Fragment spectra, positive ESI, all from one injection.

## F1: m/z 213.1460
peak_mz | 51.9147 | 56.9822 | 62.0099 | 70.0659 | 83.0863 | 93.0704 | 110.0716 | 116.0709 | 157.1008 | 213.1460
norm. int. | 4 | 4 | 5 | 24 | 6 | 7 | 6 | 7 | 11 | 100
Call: Small ions: 110.0716 C5H8N3+. tR 4.0 min.

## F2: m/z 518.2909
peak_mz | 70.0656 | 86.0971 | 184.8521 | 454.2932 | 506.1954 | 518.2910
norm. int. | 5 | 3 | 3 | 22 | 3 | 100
ion | C4H8N+ | C5H12N+ | - | C26H41NNaO4+ (loss of CH4OS) | - | C27H45NNaO5S+ precursor
Call: Ion formula probably C27H45NNaO5S+. Likely class: Steroids and steroid derivatives. Confidence 0.59. tR 4.1 min.

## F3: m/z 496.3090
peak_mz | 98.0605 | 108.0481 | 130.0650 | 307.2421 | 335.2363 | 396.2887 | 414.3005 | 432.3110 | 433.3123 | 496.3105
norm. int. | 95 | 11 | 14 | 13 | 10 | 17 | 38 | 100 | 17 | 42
ion | C5H8NO+ | C3H10NOS+ | C9H8N+ | - | C24H31O+ | C23H40O5+• | C26H40NO3+ (loss of CH6O2S) | C26H42NO4+ (loss of CH4OS) | - | C27H46NO5S+ precursor
Call: Ion C27H46NO5S+, likely [M+H]+ of C27H45NO5S; structure open. Confidence 0.77. tR 4.1 min.
Structure candidates for C27H45NO5S [M+H]+, most likely first: CC(CCC(=O)NCCS(C)=O)C1CCC2C3C(O)CC4CC(O)CCC4(C)C3CC(=O)C12C (in silico): 20%; something else: 80%

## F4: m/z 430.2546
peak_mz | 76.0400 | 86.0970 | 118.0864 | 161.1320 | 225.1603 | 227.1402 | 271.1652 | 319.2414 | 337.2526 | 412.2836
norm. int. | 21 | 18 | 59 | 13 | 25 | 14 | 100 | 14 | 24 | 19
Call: Candidate ion formulas, none certain: C20H36N3O7+ (73% of fragment height). Small ions: 118.0864 C5H12NO2+, 86.0970 C5H12N+, 76.0400 C2H6NO2+. tR 4.1 min.

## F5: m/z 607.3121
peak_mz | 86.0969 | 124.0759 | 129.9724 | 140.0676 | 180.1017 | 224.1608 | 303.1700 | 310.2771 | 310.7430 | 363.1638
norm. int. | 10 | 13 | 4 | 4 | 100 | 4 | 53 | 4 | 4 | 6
ion | C5H12N+ | C7H10NO+ | - | - | C10H14NO2+ | C8H22N3O4+ | C17H23N2O3+ | - | - | -
Call: Ion C33H43N4O7+, likely [M+H]+ of C33H42N4O7; structure open. Confidence 0.71. tR 4.1 min.

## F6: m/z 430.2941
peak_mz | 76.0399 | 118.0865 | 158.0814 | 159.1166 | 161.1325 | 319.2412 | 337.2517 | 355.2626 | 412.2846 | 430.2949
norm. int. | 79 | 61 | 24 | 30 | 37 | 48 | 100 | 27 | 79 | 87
ion | C2H6NO2+ | C5H12NO2+ | C7H12NO3+ | C12H15+ | C12H17+ | - | - | C24H35O2+ (loss of C2H5NO2) | C26H38NO3+ (loss of H2O) | C26H40NO4+ precursor
Call: The ion is C26H40NO4+. Likely class: Steroids and steroid derivatives. Confidence 1.00. tR 4.1 min.

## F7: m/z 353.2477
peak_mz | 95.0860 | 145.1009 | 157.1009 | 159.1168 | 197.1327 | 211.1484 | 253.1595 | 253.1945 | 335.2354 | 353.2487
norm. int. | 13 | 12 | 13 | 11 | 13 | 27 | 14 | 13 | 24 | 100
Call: Small ions: 159.1168 C12H15+, 157.1009 C12H13+, 145.1009 C11H13+, 95.0860 C7H11+. tR 4.1 min.

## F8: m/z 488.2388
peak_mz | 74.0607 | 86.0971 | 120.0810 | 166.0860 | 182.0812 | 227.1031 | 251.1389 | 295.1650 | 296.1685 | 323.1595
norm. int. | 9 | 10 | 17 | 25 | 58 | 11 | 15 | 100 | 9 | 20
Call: Small ions: 120.0810 C8H10N+, 86.0971 C5H12N+, 74.0607 C3H8NO+. tR 4.2 min.

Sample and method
Source: Rattus norvegicus
Acquired on: Q Exactive
Study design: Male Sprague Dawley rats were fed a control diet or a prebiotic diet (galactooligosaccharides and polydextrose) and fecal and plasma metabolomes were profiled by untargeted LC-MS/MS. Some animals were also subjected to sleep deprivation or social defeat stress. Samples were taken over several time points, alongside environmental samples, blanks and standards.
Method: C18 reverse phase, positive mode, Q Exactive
Time: time point 1
Strain: Sprague Dawley
Latitude and longitude as deposited: 42.06 N, 87.67 W
Treatment: control diet
Material: feces
Extract: methanol-water methanol-water (1:1)
Study: ONR Primary - Stool and Plasma
